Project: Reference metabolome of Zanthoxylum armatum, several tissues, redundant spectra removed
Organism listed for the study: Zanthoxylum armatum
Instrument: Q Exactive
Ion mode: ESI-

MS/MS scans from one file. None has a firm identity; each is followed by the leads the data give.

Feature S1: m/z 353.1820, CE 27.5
59.0138[1000] (C2H3O2-)
71.0139[166] (C3H3O2-)
73.0295[63] (C3H5O2-)
85.0295[190] (C4H5O2-)
89.0246[30]
93.0347[99] (C6H5O-)
101.0246[165] (C4H5O3-)
109.0295[34]
113.0245[67] (C5H5O3-)
135.0454[200] (C8H7O2-)
149.0241[31]
161.0243[35]
161.0456[153] (C6H9O5-)
173.0455[198] (C7H9O5-)
179.0351[190] (C9H7O4-)
191.0562[884] (C7H11O6-)
192.0597[43]
293.1609[359] (C13H25O7-)
Tentative composition C15H29O9-. Confidence 0.51.

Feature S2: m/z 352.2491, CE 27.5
59.0138[1000] (C2H3O2-)
61.9883[22]
191.0566[113]
292.2281[65] (C18H30NO2-)
Tentative composition C20H34NO4-. Confidence 0.58.
Candidates for C20H35NO4 [M-H]-, with the chance of each: CC1C(O)CCC2CC(CCCCCCCC(O)CC(=O)O)C=CN21, p=10%; other, p=90%

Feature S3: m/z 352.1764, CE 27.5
58.0297[32]
128.1081[101] (C7H14NO-)
130.0873[1000] (C6H12NO2-)
131.0908[33]
135.0455[25]
135.0814[20]
149.0608[27]
154.0872[25]
172.0981[35]
179.0349[20]
191.0561[90] (C7H11O6-)
290.1754[30]
308.1864[134]
334.1658[56] (C18H24NO5-)
352.1762[454] (C18H26NO6- precursor)
Tentatively CCC(C)C(NC(=O)CC1CCC(=O)C1CC=CCC(=O)O)C(=O)O or a related isomer (C18H27NO6, [M-H]-). Confidence 0.51.
Candidates for C18H27NO6 [M-H]-, with the chance of each: CCC(C)C(NC(=O)CC1CCC(=O)C1CC=CCC(=O)O)C(=O)O, p=37%; other, p=63%

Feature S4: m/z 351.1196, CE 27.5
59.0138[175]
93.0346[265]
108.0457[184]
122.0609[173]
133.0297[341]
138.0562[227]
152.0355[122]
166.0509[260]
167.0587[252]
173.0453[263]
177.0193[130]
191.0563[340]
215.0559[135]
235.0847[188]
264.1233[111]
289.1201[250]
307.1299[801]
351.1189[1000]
Losses from the precursor: CO2 to 307.1299. Formula candidates: C16H19N2O7- (score 0.88, explains 83%). Top candidate: [M-H]- of C16H20N2O7. Under C16H19N2O7-: main product ions: 307.1299 C15H19N2O5-, 289.1201 C15H17N2O4-, 215.0559 C9H11O6-, 191.0563 C7H11O6-, 177.0193 C9H5O4-, 173.0453 C7H9O5-, 166.0509 C8H8NO3-, 152.0355 C7H6NO3-, 138.0562 C7H8NO2-, 133.0297 C8H5O2-, 122.0609 C7H8NO-, 108.0457 C6H6NO-, 93.0346 C6H5O-, 59.0138 C2H3O2-. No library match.

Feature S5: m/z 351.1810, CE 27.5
93.0344[33] (C6H5O-)
133.0296[78] (C8H5O2-)
134.0376[40]
135.0452[184] (C8H7O2-)
137.0245[83] (C7H5O3-)
151.0399[34] (C8H7O3-)
166.0271[182] (C8H6O4-•)
173.0456[38] (C7H9O5-)
178.0268[38]
179.0349[539] (C9H7O4-)
180.0389[33]
191.0350[274] (C10H7O4-)
191.0551[32]
193.0504[28] (C10H9O4-)
219.0659[87] (C12H11O4-)
233.0818[138] (C13H13O4-)
309.1704[43]
351.1810[1000] (C19H27O6- precursor)
C19H27O6-; most likely C19H28O6 as [M-H]-. No structure assigned. Confidence 0.79.

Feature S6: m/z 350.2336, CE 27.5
59.0138[1000] (C2H3O2-)
C20H32NO4-; most likely C20H33NO4 as [M-H]-. No structure assigned. Confidence 0.87.

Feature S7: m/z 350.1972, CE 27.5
59.0138[1000] (C2H3O2-)
130.0874[21]
156.1026[25]
Tentative composition C19H28NO5-. Confidence 0.82.
Candidates for C18H27NO3 [M+HCOO]-, with the chance of each: CC(=O)OC1CCN2CCCC3C(=O)CC4CC(C)CC32C41, p=13%; other, p=87%

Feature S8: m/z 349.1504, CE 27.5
59.0138[1000] (C2H3O2-)
71.0141[22]
C15H25O9-; most likely C15H26O9 as [M-H]-. No structure assigned. Confidence 0.77.
